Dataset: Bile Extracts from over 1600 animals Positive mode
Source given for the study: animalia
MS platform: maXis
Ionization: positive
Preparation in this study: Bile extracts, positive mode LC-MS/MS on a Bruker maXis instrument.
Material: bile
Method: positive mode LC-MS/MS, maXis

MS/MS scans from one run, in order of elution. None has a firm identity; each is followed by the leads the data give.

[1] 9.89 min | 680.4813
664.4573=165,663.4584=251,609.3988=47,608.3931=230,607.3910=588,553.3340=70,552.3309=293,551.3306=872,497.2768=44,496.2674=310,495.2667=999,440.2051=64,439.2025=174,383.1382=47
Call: Likely Tris(2,4-di-tert-butylphenyl)phosphate, CC(C)(C)c1ccc(OP(=O)(Oc2ccc(C(C)(C)C)cc2C(C)(C)C)Oc2ccc(C(C)(C)C)cc2C(C)(C)C)c(C(C)(C)C)c1 (C42H63O4P, [M+NH4]+).
Peak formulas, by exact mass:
383.1382 C22H24O4P+
439.2025 C26H32O4P+
495.2667 C30H40O4P+
497.2768 C30H42O4P+
607.3910 C38H56O4P+ (loss of C4H11N)
664.4573 C42H65O4P+•
Possible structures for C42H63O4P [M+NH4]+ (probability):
Tris(2,4-di-tert-butylphenyl)phosphate, CC(C)(C)c1ccc(OP(=O)(Oc2ccc(C(C)(C)C)cc2C(C)(C)C)Oc2ccc(C(C)(C)C)cc2C(C)(C)C)c(C(C)(C)C)c1 0.80
something else 0.20

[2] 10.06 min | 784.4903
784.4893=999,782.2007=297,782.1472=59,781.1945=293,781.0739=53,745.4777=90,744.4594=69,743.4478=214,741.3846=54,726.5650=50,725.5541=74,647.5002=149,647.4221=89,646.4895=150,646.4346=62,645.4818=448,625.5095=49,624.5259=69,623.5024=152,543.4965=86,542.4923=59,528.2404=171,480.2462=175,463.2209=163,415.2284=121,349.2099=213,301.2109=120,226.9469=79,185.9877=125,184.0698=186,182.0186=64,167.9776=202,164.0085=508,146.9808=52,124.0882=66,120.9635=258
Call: A weak lead: PE 38:7, C43H72NO8P, [M+Na]+. This ion alone may not settle the call.
Peak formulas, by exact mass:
146.9808 C2H5NaO4P+
164.0085 C2H8NNaO4P+
182.0186 C2H10NNaO5P+
301.2109 C18H30NaO2+
542.4923 C36H64NO2+
647.5002 C41H68NaO4+
743.4478 C40H67NNaO8P+•
784.4893 C43H72NNaO8P+ precursor

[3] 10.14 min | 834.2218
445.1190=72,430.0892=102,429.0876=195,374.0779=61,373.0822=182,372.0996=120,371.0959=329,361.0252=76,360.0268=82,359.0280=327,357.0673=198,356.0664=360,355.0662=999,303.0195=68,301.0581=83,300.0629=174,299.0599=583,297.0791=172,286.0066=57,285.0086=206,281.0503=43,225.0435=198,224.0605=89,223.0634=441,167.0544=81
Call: Likely siloxane background ion.

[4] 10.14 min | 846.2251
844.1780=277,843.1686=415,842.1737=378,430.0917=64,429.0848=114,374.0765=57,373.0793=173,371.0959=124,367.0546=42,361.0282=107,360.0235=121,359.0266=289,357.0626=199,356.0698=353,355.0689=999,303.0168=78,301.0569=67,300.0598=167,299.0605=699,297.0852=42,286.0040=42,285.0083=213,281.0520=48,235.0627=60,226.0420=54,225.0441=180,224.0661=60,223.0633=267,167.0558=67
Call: Likely siloxane background ion.

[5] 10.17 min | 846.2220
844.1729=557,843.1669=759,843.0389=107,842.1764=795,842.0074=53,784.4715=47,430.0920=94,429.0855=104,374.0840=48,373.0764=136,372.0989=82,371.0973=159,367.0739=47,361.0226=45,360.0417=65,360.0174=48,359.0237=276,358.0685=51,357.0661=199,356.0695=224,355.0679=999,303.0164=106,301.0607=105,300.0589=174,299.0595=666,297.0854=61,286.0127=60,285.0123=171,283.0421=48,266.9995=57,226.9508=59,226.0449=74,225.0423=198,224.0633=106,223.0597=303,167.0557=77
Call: Likely siloxane background ion.

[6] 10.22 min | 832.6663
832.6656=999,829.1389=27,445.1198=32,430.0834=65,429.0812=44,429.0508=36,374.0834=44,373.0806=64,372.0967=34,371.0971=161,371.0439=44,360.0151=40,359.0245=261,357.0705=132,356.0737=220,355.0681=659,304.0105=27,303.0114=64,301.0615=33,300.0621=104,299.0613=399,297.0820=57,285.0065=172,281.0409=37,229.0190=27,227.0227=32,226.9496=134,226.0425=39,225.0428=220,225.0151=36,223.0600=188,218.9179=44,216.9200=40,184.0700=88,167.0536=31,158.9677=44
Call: Likely siloxane background ion.

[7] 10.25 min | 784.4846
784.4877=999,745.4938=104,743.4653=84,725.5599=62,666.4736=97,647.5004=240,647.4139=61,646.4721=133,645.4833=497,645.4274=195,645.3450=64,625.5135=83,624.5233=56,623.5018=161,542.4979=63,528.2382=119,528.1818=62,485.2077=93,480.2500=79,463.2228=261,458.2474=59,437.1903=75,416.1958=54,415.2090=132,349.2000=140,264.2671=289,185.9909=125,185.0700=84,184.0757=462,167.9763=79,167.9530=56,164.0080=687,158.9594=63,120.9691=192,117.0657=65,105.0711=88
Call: A weak lead: PE 38:7, C43H72NO8P, [M+Na]+. This ion alone may not settle the call.
Peak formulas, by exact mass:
120.9691 C2H2O4P+
164.0080 C2H8NNaO4P+
184.0757 C12H10NO+
185.9909 C4H6NNaO4P+
264.2671 C18H34N+
349.2000 C20H29O5+
480.2500 C25H39NO6P+
645.3450 C34H55NaO8P+
647.4139 C39H61NaO4P+
743.4653 C43H68O8P+ (loss of H4NNa)
784.4877 C43H72NNaO8P+ precursor

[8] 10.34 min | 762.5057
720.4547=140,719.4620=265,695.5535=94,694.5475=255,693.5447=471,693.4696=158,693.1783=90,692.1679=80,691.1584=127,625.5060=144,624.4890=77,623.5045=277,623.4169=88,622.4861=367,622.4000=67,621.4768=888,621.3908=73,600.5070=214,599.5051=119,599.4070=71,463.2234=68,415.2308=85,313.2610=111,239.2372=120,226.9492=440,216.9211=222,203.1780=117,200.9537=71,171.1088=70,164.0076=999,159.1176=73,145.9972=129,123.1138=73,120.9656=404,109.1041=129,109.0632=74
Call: Best ion formula, uncertain: C43H73NO8P+.
